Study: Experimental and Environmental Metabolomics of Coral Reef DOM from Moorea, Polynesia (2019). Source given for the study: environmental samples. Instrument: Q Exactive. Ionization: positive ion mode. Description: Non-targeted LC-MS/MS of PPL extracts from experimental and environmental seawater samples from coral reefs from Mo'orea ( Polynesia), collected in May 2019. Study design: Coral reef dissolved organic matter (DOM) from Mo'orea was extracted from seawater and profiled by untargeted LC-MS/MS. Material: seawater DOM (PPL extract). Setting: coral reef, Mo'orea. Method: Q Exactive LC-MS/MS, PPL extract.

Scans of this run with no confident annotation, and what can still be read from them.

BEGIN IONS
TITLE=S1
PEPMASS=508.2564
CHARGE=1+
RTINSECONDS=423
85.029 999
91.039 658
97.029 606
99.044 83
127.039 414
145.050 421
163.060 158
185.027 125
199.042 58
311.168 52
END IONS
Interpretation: C23H42NO9S+; most likely C23H38O9S as [M+NH4]+. No structure assigned.
Fragment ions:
  85.029 = C4H5O2+
  91.039 = C3H7O3+
  97.029 = C5H5O2+
  99.044 = C5H7O2+
  127.039 = C6H7O3+
  145.050 = C6H9O4+
  163.060 = C6H11O5+
  185.027 = C8H9O3S+
  199.042 = C9H11O3S+
  311.168 = C17H27O3S+
Structure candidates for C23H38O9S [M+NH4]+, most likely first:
  O=S(=O)(O)c1ccc(CCCCCCCCCCCOC2OC(CO)C(O)C(O)C2O)cc1 (in silico), p=16%
  something else, p=84%

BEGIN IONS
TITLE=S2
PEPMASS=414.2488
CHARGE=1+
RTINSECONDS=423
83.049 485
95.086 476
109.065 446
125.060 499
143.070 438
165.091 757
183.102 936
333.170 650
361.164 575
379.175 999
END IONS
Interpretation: The ion is C21H36NO7+.
Fragment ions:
  83.049 = C5H7O+
  95.086 = C7H11+
  109.065 = C7H9O+
  125.060 = C7H9O2+
  143.070 = C7H11O3+
  165.091 = C10H13O2+
  183.102 = C10H15O3+
  333.170 = C19H25O5+ loss of C2H11NO2

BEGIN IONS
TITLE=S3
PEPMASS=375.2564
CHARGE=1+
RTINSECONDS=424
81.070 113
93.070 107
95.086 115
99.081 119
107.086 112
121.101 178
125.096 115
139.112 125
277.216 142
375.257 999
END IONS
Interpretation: Candidate ion formulas, none certain: C20H39O4S+ (91% of fragment height). Small ions: 139.112 C9H15O+, 125.096 C8H13O+, 121.101 C9H13+, 107.086 C8H11+, 99.081 C6H11O+, 95.086 C7H11+, 93.070 C7H9+, 81.070 C6H9+.

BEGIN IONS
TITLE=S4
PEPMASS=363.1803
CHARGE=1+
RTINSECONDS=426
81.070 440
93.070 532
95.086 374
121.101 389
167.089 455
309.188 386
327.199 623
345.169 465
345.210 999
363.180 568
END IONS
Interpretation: C20H27O6+; most likely C20H26O6 as [M+H]+. No structure assigned.
Fragment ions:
  81.070 = C6H9+
  93.070 = C7H9+
  95.086 = C7H11+
  121.101 = C9H13+
  345.169 = C20H25O5+ loss of H2O
  363.180 = C20H27O6+ precursor

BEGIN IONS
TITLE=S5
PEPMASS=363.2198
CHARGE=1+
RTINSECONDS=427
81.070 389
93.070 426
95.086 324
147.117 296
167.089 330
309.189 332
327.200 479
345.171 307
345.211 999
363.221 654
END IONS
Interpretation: Candidate ion formulas, none certain: C18H35O5S+ (91% of fragment height). Precursor loses 3 H2O to 309.189. Small ions: 147.117 C11H15+, 95.086 C7H11+, 93.070 C7H9+, 81.070 C6H9+.

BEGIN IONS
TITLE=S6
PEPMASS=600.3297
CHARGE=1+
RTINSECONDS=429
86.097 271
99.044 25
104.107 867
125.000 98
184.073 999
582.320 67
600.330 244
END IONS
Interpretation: C30H51NO9P+; most likely C30H50NO9P as [M+H]+. No structure assigned.
Fragment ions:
  86.097 = C5H12N+
  104.107 = C5H14NO+
  125.000 = C2H6O4P+
  184.073 = C5H15NO4P+
  582.320 = C30H49NO8P+ loss of H2O
  600.330 = C30H51NO9P+ precursor

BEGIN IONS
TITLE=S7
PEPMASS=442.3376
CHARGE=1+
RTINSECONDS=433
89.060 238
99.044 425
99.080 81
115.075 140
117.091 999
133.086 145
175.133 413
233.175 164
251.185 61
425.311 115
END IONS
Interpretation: Tentatively PPG (7), CC(O)COC(C)COC(C)COC(C)COC(C)COC(C)COC(C)CO or a related isomer (C21H44O8, [M+NH4]+).
Fragment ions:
  89.060 = C4H9O2+
  99.044 = C5H7O2+
  99.080 = C6H11O+
  115.075 = C6H11O2+
  117.091 = C6H13O2+
  133.086 = C6H13O3+
  175.133 = C9H19O3+
  233.175 = C12H25O4+
  251.185 = C12H27O5+
  425.311 = C21H45O8+ loss of NH3

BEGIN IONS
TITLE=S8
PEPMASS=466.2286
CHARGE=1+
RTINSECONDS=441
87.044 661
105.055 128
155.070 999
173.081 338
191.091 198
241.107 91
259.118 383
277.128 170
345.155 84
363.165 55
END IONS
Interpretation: [M+NH4]+ of C20H32O11, probably CC(O)CC(=O)OC(C)CC(=O)OC(C)CC(=O)OC(C)CC(=O)OC(C)CC(=O)O.
Fragment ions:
  87.044 = C4H7O2+
  105.055 = C4H9O3+
  155.070 = C8H11O3+
  173.081 = C8H13O4+
  191.091 = C8H15O5+
  241.107 = C12H17O5+
  259.118 = C12H19O6+
  277.128 = C12H21O7+
  345.155 = C16H25O8+
  363.165 = C16H27O9+
Structure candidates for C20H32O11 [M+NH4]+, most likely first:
  CC(O)CC(=O)OC(C)CC(=O)OC(C)CC(=O)OC(C)CC(=O)OC(C)CC(=O)O, p=74%
  something else, p=26%

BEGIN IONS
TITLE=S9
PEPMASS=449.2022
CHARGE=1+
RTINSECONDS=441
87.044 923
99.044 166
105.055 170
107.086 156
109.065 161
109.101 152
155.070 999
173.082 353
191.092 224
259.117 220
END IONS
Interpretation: Tentatively CC(O)CC(=O)OC(C)CC(=O)OC(C)CC(=O)OC(C)CC(=O)OC(C)CC(=O)O or a related isomer (C20H32O11, [M+H]+).
Fragment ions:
  87.044 = C4H7O2+
  99.044 = C5H7O2+
  105.055 = C4H9O3+
  107.086 = C8H11+
  109.065 = C7H9O+
  109.101 = C8H13+
  155.070 = C8H11O3+
  173.082 = C8H13O4+
  191.092 = C8H15O5+
Structure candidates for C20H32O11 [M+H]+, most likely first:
  CC(O)CC(=O)OC(C)CC(=O)OC(C)CC(=O)OC(C)CC(=O)OC(C)CC(=O)O, p=31%
  something else, p=69%

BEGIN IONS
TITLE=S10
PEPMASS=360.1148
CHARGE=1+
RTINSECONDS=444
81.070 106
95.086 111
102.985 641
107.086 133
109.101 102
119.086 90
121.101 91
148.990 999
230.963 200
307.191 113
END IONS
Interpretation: Candidate ion formulas, none certain: C12H26NO7S2+ (72% of fragment height). Small ions: 121.101 C9H13+, 119.086 C9H11+, 109.101 C8H13+, 107.086 C8H11+, 95.086 C7H11+, 81.070 C6H9+.

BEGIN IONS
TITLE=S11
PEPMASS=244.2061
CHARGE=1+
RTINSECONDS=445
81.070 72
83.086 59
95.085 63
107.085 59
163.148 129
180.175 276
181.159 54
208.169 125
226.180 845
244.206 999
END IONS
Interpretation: The ion is C17H26N+. A better scan would help confirm this.

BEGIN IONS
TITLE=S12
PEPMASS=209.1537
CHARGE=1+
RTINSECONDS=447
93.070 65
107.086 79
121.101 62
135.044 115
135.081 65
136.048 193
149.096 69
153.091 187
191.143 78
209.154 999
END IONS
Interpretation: C13H21O2+; most likely C13H20O2 as [M+H]+. No structure assigned.
Fragment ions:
  93.070 = C7H9+
  107.086 = C8H11+
  121.101 = C9H13+ loss of C4H8O2
  135.081 = C9H11O+ loss of C4H10O
  149.096 = C10H13O+ loss of C3H8O
  153.091 = C9H13O2+ loss of C4H8
  191.143 = C13H19O+ loss of H2O
  209.154 = C13H21O2+ precursor

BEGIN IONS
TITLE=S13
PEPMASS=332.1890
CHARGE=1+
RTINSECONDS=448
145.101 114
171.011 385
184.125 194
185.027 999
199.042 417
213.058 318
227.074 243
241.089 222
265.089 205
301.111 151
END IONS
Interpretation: Tentative composition C16H30NO4S+. Some main peaks are unassigned, so the spectrum may be mixed.

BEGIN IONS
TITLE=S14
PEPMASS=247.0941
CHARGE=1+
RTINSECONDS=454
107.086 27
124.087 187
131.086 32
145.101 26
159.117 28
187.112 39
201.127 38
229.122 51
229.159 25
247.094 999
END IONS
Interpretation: C12H16NaO4+; most likely C12H16O4 as [M+Na]+. No structure assigned.

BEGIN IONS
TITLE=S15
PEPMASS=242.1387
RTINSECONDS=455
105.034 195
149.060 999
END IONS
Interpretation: Tentatively 2-(2-methoxyethoxy)ethyl benzoate, COCCOCCOC(=O)c1ccccc1 (C12H16O4, [M+NH4]+).
Fragment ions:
  105.034 = C7H5O+
  149.060 = C9H9O2+ loss of C3H11NO2
Structure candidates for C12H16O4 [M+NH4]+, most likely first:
  2-(2-methoxyethoxy)ethyl benzoate, COCCOCCOC(=O)c1ccccc1, p=69%
  something else, p=31%

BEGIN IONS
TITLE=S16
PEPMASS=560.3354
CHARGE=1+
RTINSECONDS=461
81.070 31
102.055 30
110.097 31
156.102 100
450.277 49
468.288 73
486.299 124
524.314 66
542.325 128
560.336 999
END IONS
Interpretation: Candidate ion formulas, none certain: C28H51NO8P+ (100% of fragment height). The first would be C28H50NO8P as [M+H]+. Assuming C28H51NO8P+: assigned ions: 542.325 C28H49NO7P+, 524.314 C28H47NO6P+, 486.299 C25H45NO6P+, 468.288 C25H43NO5P+, 450.277 C25H41NO4P+, 156.102 C8H14NO2+, 110.097 C7H12N+, 102.055 C4H8NO2+, 81.070 C6H9+. Precursor loses H2O to 542.325, 2 H2O to 524.314.

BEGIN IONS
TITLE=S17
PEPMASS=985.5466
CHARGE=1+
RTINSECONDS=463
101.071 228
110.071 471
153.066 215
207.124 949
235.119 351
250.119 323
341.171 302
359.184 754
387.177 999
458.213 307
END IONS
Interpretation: Small ions: 153.066 C7H9N2O2+, 110.071 C5H8N3+, 101.071 C4H9N2O+. Commonly read as 110.071 (histidine immonium), though other structures fit.

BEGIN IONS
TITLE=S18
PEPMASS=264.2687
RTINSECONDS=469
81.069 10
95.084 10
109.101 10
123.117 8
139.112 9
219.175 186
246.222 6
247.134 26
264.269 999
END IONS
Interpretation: The ion is C18H34N+. This ion alone may not settle the call.

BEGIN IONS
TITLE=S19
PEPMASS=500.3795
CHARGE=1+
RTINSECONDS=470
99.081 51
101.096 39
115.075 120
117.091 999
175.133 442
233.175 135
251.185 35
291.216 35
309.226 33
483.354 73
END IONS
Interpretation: [M+NH4]+ of C24H50O9, probably PPG (8), CC(O)COC(C)COC(C)COC(C)COC(C)COC(C)COC(C)COC(C)CO. Likely class: Organooxygen compounds.
Fragment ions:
  99.081 = C6H11O+
  115.075 = C6H11O2+
  117.091 = C6H13O2+
  175.133 = C9H19O3+
  233.175 = C12H25O4+
  483.354 = C24H51O9+ loss of NH3
Structure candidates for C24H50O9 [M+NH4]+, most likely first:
  PPG (8), CC(O)COC(C)COC(C)COC(C)COC(C)COC(C)COC(C)COC(C)CO, p=75%
  OCCCOCCCOCCCOCCCOCCCOCCCOCCCOCCCO, p=5%
  CC(O)COC(C)COC(C)COC(C)COCC(C)OCC(C)OCC(C)OCC(C)O, p=4%
  something else, p=16%

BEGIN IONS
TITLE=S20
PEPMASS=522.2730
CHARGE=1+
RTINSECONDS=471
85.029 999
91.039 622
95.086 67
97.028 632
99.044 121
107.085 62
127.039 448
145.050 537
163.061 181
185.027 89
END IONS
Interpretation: C24H44NO9S+; most likely C24H40O9S as [M+NH4]+. No structure assigned.
Fragment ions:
  85.029 = C4H5O2+
  91.039 = C3H7O3+
  95.086 = C7H11+
  97.028 = C5H5O2+
  99.044 = C5H7O2+
  107.085 = C8H11+
  127.039 = C6H7O3+
  145.050 = C6H9O4+
  163.061 = C6H11O5+
  185.027 = C8H9O3S+

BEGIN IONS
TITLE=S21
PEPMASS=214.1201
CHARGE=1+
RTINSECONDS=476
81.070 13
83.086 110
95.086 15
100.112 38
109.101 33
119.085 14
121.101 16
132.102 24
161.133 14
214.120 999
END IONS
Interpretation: Tentative composition C12H17NNaO+. A better scan would help confirm this.
Fragment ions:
  81.070 = C6H9+
  83.086 = C6H11+
  95.086 = C7H11+
  100.112 = C6H14N+
  109.101 = C8H13+
  119.085 = C9H11+ loss of C3H6NNaO
  121.101 = C9H13+ loss of C3H4NNaO
  161.133 = C12H17+ loss of NNaO
  214.120 = C12H17NNaO+ precursor

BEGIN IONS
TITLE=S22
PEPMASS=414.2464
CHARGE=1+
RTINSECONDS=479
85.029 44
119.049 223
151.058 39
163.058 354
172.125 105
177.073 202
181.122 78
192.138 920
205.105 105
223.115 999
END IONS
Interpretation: Candidate ion formulas, none certain: C25H36NO2S+ (98% of fragment height). Assuming C25H36NO2S+: peaks explained: 223.115 C13H19OS+, 205.105 C13H17S+, 192.138 C12H18NO+, 181.122 C11H17O2+, 177.073 C11H13S+, 163.058 C10H11S+, 119.049 C8H7O+, 85.029 C4H5O2+.

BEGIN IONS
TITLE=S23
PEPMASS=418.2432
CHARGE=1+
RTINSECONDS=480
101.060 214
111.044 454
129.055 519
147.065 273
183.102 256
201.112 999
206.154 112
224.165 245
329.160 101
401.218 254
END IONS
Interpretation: The ion is C20H36NO8+. A better scan would help confirm this.
Fragment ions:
  101.060 = C5H9O2+
  111.044 = C6H7O2+
  129.055 = C6H9O3+
  147.065 = C6H11O4+
  183.102 = C10H15O3+
  201.112 = C10H17O4+
  206.154 = C13H20NO+
  224.165 = C13H22NO2+
  329.160 = C16H25O7+ loss of C4H11NO
  401.218 = C20H33O8+ loss of NH3

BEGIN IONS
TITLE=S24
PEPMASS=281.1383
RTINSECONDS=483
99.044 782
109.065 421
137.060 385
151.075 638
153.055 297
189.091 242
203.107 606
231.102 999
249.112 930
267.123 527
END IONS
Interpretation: C15H21O5+; most likely C15H20O5 as [M+H]+. No structure assigned.
Fragment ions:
  99.044 = C5H7O2+
  109.065 = C7H9O+
  137.060 = C8H9O2+
  151.075 = C9H11O2+
  153.055 = C8H9O3+
  189.091 = C12H13O2+ loss of C3H8O3
  203.107 = C13H15O2+ loss of C2H6O3
  231.102 = C14H15O3+ loss of CH6O2
  249.112 = C14H17O4+ loss of CH4O
  267.123 = C14H19O5+ loss of CH2

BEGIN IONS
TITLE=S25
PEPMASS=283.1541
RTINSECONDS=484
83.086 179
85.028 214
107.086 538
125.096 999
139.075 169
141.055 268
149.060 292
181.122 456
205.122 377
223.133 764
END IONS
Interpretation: C15H23O5+; most likely C15H22O5 as [M+H]+. No structure assigned.
Fragment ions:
  83.086 = C6H11+
  85.028 = C4H5O2+
  107.086 = C8H11+
  125.096 = C8H13O+
  139.075 = C8H11O2+
  141.055 = C7H9O3+
  149.060 = C9H9O2+
  181.122 = C11H17O2+
  205.122 = C13H17O2+ loss of C2H6O3
  223.133 = C13H19O3+ loss of C2H4O2

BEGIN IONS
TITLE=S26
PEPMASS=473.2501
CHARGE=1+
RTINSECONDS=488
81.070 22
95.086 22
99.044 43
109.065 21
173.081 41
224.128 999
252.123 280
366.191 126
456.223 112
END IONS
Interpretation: Tentative composition C25H38NaO7+. This ion alone may not settle the call. Some main peaks are unassigned, so the spectrum may be mixed.

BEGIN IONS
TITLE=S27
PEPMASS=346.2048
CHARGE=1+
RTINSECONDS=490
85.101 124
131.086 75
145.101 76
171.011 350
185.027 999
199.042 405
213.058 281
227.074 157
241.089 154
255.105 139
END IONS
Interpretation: Tentative composition C17H32NO4S+.
Fragment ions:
  85.101 = C6H13+
  131.086 = C10H11+
  145.101 = C11H13+
  171.011 = C7H7O3S+
  185.027 = C8H9O3S+

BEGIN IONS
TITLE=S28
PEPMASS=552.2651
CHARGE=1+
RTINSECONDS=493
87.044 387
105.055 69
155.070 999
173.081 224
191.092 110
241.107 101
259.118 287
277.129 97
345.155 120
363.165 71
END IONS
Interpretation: [M+NH4]+ of C24H38O13, probably CC(O)CC(=O)OC(C)CC(=O)OC(C)CC(=O)OC(C)CC(=O)OC(C)CC(=O)OC(C)CC(=O)O. Likely class: Carboxylic acids and derivatives.
Fragment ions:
  87.044 = C4H7O2+
  105.055 = C4H9O3+
  155.070 = C8H11O3+
  173.081 = C8H13O4+
  191.092 = C8H15O5+
  241.107 = C12H17O5+
  259.118 = C12H19O6+
  277.129 = C12H21O7+
  345.155 = C16H25O8+
  363.165 = C16H27O9+
Structure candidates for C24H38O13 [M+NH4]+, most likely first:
  CC(O)CC(=O)OC(C)CC(=O)OC(C)CC(=O)OC(C)CC(=O)OC(C)CC(=O)OC(C)CC(=O)O, p=76%
  something else, p=24%

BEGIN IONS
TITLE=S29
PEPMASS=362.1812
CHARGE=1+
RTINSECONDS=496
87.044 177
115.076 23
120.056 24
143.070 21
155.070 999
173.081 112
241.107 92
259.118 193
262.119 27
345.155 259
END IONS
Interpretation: Tentatively CC1CC(=O)OC(C)CC(=O)OC(C)CC(=O)OC(C)CC(=O)O1 (C16H24O8, [M+NH4]+).
Fragment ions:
  87.044 = C4H7O2+
  155.070 = C8H11O3+
  173.081 = C8H13O4+
  241.107 = C12H17O5+
  259.118 = C12H19O6+
  345.155 = C16H25O8+ loss of NH3
Structure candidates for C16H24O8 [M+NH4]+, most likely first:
  CC1CC(=O)OC(C)CC(=O)OC(C)CC(=O)OC(C)CC(=O)O1, p=53%
  something else, p=47%

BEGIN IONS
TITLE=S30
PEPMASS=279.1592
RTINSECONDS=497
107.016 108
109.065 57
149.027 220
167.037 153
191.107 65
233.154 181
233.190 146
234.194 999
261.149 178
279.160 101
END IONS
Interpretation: Tentative composition C16H23O4+.

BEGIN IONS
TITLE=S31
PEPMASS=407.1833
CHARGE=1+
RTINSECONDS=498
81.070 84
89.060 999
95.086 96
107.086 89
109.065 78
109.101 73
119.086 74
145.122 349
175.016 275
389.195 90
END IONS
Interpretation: Candidate ion formulas, none certain: C18H32O8P+ (92% of fragment height); C23H28NaO5+ (92% of fragment height). Small ions: 145.122 C8H17O2+, 119.086 C9H11+, 109.101 C8H13+, 109.065 C7H9O+, 107.086 C8H11+, 95.086 C7H11+, 89.060 C4H9O2+, 81.070 C6H9+. Commonly read as 89.060 (polyethylene glycol unit), though other structures fit.

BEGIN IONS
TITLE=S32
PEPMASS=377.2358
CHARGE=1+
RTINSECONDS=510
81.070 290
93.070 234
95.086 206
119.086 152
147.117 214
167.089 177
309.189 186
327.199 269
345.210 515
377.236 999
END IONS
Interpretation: Candidate ion formulas, none certain: C19H37O5S+ (100% of fragment height). The first would be C19H36O5S as [M+H]+. Assuming C19H37O5S+: main product ions: 345.210 C18H33O4S+, 327.199 C18H31O3S+, 309.189 C18H29O2S+, 167.089 C10H15S+, 147.117 C11H15+, 119.086 C9H11+, 95.086 C7H11+, 93.070 C7H9+, 81.070 C6H9+. Precursor loses CH4O to 345.210.

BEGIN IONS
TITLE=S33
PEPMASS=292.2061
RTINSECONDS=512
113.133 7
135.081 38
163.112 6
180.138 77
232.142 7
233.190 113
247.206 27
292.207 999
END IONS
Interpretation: Small ions: 113.133 C8H17+.

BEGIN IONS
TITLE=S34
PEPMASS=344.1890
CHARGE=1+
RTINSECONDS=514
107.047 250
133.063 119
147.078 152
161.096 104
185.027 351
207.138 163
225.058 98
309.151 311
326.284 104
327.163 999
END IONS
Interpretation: C17H30NO4S+; most likely C17H26O4S as [M+NH4]+. No structure assigned. A better scan would help confirm this.
Fragment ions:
  161.096 = C11H13O+
  185.027 = C8H9O3S+
  207.138 = C13H19O2+
  309.151 = C17H25O3S+ loss of H2O + NH3
  327.163 = C17H27O4S+ loss of NH3
